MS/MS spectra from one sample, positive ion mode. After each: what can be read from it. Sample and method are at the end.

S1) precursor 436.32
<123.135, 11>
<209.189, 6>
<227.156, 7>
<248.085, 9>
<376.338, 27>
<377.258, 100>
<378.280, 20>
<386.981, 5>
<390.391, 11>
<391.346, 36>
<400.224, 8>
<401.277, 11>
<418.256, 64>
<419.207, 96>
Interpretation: Unassigned. Retention 469 s.

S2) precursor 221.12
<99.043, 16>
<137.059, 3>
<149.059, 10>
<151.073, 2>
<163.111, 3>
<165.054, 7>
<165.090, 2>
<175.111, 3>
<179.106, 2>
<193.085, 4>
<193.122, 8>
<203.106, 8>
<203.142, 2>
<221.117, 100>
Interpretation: Unknown. Retention 219 s.

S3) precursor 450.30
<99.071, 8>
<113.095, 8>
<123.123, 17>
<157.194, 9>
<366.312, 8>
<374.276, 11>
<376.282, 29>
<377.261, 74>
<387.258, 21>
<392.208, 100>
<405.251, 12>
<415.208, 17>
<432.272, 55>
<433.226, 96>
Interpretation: Fragments with one fitting formula: 157.194 C11H25+, 113.095 C7H13O+. Retention 378 s.

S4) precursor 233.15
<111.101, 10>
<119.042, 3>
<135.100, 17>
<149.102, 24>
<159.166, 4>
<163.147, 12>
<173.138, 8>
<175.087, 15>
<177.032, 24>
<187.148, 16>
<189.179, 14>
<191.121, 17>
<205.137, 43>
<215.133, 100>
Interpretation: Fragments with one fitting formula: 163.147 C12H19+. Retention 403 s.

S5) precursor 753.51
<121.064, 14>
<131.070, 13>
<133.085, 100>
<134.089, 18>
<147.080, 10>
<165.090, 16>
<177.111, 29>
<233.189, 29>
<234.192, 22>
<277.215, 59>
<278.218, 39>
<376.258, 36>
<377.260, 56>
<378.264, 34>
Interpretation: The ion at 377.260 would be the monomer if this is a proton-bound dimer. Fragments with one fitting formula: 133.085 C6H13O3+, 131.070 C6H11O3+, 121.064 C8H9O+. Retention 491 s.

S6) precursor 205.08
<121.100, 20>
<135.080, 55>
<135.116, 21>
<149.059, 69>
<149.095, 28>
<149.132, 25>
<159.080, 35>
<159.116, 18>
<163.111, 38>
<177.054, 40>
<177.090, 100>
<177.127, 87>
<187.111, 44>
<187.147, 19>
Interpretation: No annotation. Retention 387 s.

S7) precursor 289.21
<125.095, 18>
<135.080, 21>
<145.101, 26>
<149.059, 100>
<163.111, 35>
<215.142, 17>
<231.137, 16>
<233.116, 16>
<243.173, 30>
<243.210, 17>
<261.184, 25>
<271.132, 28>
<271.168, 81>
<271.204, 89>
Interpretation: Fragments with one fitting formula: 125.095 C8H13O+. Retention 440 s.

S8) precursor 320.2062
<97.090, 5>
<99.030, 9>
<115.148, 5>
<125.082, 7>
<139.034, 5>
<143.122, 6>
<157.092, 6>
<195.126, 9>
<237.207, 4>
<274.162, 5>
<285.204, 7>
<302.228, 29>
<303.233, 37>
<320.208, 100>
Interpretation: Fragments with one fitting formula: 115.148 C8H19+. Retention 361 s.

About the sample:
Sample origin: Homo sapiens
Acquired on: LTQ Orbitrap Velos
Sample: time: 12 h; treatment: mock infection; extract: MPLEx chloroform phase (lipids); material: primary human microvascular endothelial cells; method: lipidomics, positive mode, HSS T3 column, LTQ Orbitrap Velos
Dataset: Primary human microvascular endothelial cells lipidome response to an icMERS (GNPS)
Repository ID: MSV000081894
